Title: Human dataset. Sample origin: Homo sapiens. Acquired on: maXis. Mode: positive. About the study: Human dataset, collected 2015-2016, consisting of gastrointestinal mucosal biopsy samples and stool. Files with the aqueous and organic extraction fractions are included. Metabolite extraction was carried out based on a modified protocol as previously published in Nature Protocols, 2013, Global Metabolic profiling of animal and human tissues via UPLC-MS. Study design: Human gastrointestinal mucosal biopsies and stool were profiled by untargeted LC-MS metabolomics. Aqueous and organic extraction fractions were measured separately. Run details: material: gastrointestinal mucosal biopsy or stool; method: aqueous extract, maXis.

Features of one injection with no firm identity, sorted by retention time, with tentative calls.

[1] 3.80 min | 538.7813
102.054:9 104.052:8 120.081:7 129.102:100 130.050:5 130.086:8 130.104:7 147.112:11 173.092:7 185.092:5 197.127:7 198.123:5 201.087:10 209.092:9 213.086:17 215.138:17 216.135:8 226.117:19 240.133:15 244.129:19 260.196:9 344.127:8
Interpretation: By mass alone: 102.054 C4H8NO2+.

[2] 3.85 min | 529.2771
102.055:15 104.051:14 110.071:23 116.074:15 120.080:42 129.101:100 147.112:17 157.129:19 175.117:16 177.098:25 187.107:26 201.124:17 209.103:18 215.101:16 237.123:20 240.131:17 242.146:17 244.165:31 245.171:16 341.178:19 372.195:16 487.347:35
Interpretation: By mass alone: 147.112 C6H15N2O2+, 102.055 C4H8NO2+.

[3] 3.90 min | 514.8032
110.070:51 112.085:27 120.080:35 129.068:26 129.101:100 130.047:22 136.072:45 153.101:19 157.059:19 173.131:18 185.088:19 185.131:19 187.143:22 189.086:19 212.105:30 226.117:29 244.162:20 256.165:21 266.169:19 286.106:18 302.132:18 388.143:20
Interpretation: No annotation.

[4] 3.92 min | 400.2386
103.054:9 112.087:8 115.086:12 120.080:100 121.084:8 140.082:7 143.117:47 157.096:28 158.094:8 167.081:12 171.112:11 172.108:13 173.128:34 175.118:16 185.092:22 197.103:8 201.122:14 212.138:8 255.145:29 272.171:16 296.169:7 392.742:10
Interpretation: By mass alone: 115.086 C5H11N2O+.

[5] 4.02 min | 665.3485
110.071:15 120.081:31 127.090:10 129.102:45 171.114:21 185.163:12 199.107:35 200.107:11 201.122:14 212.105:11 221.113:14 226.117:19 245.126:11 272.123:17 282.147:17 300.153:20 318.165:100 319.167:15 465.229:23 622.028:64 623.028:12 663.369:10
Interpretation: C31H49N6O10+; most likely C31H48N6O10 as [M+H]+. No structure assigned. Class: Polypeptides. A better scan would help confirm this. Estimated probability 0.89.
Peak assignments: m/z 318.165 C13H24N3O6+; m/z 272.123 C11H18N3O5+; m/z 226.117 C10H16N3O3+; m/z 201.122 C9H17N2O3+; m/z 200.107 C13H14NO+; m/z 199.107 C9H15N2O3+; m/z 185.163 C10H21N2O+; m/z 110.071 C5H8N3+

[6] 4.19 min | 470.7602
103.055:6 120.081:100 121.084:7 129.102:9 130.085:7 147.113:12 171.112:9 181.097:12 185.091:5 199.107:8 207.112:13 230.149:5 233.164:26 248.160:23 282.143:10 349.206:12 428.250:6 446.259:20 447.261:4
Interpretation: By mass alone: 103.055 C8H7+.

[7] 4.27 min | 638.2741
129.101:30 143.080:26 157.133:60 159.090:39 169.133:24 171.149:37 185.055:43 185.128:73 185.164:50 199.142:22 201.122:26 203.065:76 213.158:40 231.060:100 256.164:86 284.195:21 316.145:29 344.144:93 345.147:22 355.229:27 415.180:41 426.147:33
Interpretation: Not annotated.

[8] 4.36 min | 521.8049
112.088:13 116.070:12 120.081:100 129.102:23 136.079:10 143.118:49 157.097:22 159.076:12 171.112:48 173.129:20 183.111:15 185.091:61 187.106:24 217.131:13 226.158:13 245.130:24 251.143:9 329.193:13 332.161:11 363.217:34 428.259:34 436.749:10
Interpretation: By mass alone: 116.070 C5H10NO2+.

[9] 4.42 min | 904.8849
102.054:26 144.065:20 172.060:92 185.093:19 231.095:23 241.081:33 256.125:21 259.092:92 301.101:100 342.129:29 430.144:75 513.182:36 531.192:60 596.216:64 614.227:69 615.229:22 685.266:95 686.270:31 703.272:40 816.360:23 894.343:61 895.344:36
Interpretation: By mass alone: 144.065 C6H10NO3+, 102.054 C4H8NO2+.

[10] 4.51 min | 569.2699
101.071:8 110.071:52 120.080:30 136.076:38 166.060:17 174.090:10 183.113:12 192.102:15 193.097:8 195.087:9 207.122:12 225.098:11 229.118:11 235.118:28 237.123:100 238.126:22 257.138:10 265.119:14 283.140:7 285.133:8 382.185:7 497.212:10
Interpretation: By mass alone: 101.071 C4H9N2O+.

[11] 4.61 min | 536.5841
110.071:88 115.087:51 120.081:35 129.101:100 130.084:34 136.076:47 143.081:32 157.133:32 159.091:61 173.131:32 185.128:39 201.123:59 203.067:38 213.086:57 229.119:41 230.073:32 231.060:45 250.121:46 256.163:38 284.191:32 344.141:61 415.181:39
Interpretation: By mass alone: 115.087 C5H11N2O+.

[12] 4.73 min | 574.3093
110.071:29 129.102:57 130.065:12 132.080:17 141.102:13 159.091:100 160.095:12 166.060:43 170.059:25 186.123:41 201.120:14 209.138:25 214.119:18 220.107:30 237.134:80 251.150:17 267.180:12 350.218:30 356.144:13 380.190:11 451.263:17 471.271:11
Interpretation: By mass alone: 130.065 C9H8N+.

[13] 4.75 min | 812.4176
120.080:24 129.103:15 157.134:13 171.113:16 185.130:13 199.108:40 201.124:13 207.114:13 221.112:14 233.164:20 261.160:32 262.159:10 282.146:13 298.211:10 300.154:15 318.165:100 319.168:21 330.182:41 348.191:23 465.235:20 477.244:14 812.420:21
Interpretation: Ion formula probably C40H58N7O11+. Estimated probability 0.69.
Candidates for C40H57N7O11 [M+H]+, with the chance of each: CC(C)CC(NC(=O)C(N)Cc1ccccc1)C(=O)NC(CO)C(=O)NC(Cc1ccccc1)C(=O)N1CCCC1C(=O)NC(C(=O)NC(C(=O)O)C(C)O)C(C)O (in silico) 0.13; not listed 0.87
Peak assignments: m/z 812.420 C40H58N7O11+ (precursor); m/z 298.211 C15H28N3O3+; m/z 261.160 C15H21N2O2+; m/z 233.164 C14H21N2O+; m/z 207.114 C16H15+; m/z 201.124 C9H17N2O3+; m/z 199.108 C9H15N2O3+; m/z 185.130 C9H17N2O2+; m/z 171.113 C8H15N2O2+; m/z 157.134 C8H17N2O+

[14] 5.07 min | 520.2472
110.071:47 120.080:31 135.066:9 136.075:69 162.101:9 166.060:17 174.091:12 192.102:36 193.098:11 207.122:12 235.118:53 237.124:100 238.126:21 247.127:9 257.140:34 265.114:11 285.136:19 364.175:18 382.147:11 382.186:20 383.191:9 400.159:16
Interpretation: Unknown.

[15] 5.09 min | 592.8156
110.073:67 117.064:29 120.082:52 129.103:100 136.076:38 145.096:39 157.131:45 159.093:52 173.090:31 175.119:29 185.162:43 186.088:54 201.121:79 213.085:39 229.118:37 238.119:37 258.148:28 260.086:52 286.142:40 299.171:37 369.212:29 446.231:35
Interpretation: By mass alone: 145.096 C6H13N2O2+.

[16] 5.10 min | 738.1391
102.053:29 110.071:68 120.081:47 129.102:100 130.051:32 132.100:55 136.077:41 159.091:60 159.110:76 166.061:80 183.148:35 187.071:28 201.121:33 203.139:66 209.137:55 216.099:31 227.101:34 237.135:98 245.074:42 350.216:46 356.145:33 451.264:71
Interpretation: By mass alone: 102.053 C4H8NO2+.

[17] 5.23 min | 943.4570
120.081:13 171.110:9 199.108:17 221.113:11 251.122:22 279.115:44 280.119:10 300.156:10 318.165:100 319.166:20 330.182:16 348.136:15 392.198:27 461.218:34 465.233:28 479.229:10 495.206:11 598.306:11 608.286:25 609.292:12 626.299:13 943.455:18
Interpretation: Ion formula probably C45H67N8O12S+. Estimated probability 0.62.

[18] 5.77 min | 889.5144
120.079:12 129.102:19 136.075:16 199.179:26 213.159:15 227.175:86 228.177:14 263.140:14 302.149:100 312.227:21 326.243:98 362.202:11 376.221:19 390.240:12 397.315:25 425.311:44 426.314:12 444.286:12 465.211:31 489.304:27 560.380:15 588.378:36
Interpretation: Tentatively CC(C)CC(N)C(=O)NC(CC(C)C)C(=O)NC(C(=O)NC(C(=O)NC(Cc1ccc(O)cc1)C(=O)N1CCCC1C(=O)NC(Cc1c[nH]c2ccccc12)C(=O)O)C(C)C)C(C)C or a related isomer (C47H68N8O9, [M+H]+). Class: Polypeptides. Estimated probability 0.65.
Candidates for C47H68N8O9 [M+H]+, with the chance of each: CC(C)CC(N)C(=O)NC(CC(C)C)C(=O)NC(C(=O)NC(C(=O)NC(Cc1ccc(O)cc1)C(=O)N1CCCC1C(=O)NC(Cc1c[nH]c2ccccc12)C(=O)O)C(C)C)C(C)C 0.65; not listed 0.35
Peak assignments: m/z 362.202 C14H28N5O6+; m/z 326.243 C17H32N3O3+; m/z 312.227 C16H30N3O3+; m/z 302.149 C16H20N3O3+; m/z 227.175 C12H23N2O2+; m/z 213.159 C11H21N2O2+; m/z 199.179 C11H23N2O+; m/z 136.075 C8H10NO+

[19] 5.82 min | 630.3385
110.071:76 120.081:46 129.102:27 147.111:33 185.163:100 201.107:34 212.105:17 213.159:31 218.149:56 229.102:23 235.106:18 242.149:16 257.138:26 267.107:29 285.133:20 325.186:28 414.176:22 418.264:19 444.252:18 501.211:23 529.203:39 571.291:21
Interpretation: By mass alone: 147.111 C6H15N2O2+.

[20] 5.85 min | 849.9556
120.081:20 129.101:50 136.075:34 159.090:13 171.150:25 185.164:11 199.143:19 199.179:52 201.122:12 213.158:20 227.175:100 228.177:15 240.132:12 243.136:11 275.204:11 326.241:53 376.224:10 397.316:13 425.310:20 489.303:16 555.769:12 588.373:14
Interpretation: No confident match or formula.

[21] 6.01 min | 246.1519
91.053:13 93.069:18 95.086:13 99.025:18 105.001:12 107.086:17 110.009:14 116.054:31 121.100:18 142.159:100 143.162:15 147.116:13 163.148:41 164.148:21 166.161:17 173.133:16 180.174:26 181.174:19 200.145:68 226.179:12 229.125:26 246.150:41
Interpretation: Ion formula probably C12H24NO2S+. Estimated probability 0.56.
Peak assignments: m/z 246.150 C12H24NO2S+ (precursor); m/z 229.125 C12H21O2S+ (NH3 lost); m/z 200.145 C11H22NS+ (CH2O2 lost); m/z 180.174 C12H22N+ (H2O2S lost); m/z 163.148 C12H19+ (H5NO2S lost); m/z 147.116 C11H15+ (CH9NO2S lost); m/z 142.159 C9H20N+ (C3H4O2S lost); m/z 121.100 C9H13+ (C3H11NO2S lost); m/z 116.054 C5H10NS+ (C7H14O2 lost); m/z 107.086 C8H11+ (C4H13NO2S lost); m/z 105.001 C3H5O2S+ (C9H19N lost); m/z 99.025 C5H7S+ (C7H17NO2 lost); m/z 95.086 C7H11+ (C5H13NO2S lost); m/z 93.069 C7H9+ (C5H15NO2S lost); m/z 91.053 C7H7+ (C5H17NO2S lost)

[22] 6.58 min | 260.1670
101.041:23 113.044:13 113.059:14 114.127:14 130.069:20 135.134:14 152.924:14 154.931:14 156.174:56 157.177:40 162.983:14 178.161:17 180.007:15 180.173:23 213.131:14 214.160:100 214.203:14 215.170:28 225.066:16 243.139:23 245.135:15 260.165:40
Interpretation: Ion formula probably C13H26NO2S+. A better scan would help confirm this.
